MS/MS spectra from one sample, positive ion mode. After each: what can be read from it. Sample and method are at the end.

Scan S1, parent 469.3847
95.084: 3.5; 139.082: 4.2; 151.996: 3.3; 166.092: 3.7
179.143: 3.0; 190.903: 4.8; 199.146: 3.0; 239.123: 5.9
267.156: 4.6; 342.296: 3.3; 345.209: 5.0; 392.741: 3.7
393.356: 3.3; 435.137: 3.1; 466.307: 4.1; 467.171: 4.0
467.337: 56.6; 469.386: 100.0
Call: Best ion formula, uncertain: C26H54NaO5+. This ion alone may not settle the call. RT = 8.6 min

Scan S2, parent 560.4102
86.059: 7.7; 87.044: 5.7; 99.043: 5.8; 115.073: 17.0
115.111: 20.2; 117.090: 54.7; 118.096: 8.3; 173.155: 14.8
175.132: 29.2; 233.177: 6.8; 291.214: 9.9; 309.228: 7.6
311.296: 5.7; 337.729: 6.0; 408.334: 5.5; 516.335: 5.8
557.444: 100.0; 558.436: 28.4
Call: Best ion formula, uncertain: C37H54NO3+. This scan alone may not settle the call. RT = 8.5 min

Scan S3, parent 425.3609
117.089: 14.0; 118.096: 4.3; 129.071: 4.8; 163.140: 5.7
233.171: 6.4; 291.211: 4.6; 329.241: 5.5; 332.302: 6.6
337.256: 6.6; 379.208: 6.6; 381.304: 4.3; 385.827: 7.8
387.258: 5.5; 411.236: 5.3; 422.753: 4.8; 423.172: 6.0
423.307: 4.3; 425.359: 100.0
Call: Best ion formula, uncertain: C26H49O4+. This scan alone may not settle the call. RT = 8.6 min

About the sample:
Organism: Homo sapiens
Mass spectrometer: maXis
Preparation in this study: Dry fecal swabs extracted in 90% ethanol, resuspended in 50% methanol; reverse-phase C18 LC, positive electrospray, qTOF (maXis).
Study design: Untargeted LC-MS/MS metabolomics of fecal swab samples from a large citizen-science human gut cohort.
Material: feces
Clinical group: unhealthy (not otherwise specified)
Extract: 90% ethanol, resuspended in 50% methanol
Project: AmericanGut3K dataset
